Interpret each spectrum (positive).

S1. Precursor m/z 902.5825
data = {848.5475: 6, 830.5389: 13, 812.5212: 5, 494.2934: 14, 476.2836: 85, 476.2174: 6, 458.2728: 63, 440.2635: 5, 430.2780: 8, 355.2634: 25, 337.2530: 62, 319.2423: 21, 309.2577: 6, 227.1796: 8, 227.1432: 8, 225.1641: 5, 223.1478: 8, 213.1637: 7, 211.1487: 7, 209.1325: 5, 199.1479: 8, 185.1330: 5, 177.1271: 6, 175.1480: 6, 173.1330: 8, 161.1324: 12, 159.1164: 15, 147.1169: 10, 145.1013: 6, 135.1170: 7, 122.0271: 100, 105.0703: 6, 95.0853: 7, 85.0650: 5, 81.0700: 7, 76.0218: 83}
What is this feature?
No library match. No confident formula. Small ions: 173.1330 C13H17+, 161.1324 C12H17+, 147.1169 C11H15+, 145.1013 C11H13+, 135.1170 C10H15+, 105.0703 C8H9+, 95.0853 C7H11+, 81.0700 C6H9+. RT = 5.5 min

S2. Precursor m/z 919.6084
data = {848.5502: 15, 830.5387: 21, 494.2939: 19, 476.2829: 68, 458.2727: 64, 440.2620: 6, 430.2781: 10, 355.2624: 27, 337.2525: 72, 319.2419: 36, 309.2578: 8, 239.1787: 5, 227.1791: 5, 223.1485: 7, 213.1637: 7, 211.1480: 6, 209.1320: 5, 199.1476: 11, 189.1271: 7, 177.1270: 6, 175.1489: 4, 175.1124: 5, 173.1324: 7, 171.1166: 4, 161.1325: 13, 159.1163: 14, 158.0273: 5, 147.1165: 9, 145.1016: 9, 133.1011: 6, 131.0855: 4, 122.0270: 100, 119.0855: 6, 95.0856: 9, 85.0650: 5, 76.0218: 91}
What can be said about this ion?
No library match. No confident formula. Small ions: 173.1324 C13H17+, 161.1325 C12H17+, 147.1165 C11H15+, 145.1016 C11H13+, 133.1011 C10H13+, 119.0855 C9H11+, 95.0856 C7H11+. RT = 5.5 min

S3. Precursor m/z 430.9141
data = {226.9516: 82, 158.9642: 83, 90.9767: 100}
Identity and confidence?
Likely salt cluster ion: C6H6O12Na7+. RT = 5.7 min

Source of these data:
Mass spectrometer: Q Exactive
Preparation in this study: Bile acids coupled to amino acids using ethyl chloroformate and triethylamine with NaHCO3 or NaOH; mixtures analysed by positive mode LC-MS/MS on a Q Exactive.
Study design: Synthetic mixtures of conjugated bile acids were made by coupling eight bile acids with 22 amino acids. MS/MS spectra were acquired as reference standards for reverse metabolomics searches of public data.
Sample metadata: material: synthetic conjugated bile acid mixture (bile acids CA, CDCA, DCA, HDCA, UDCA, aMCA, bMCA, gMCA with amino acids); run type: standard; method: Q Exactive, positive mode LC-MS/MS
Title: Synthetic Conjugated Bile Acid Mixtures qexactive
Tags: bile acids, synthesis, standards
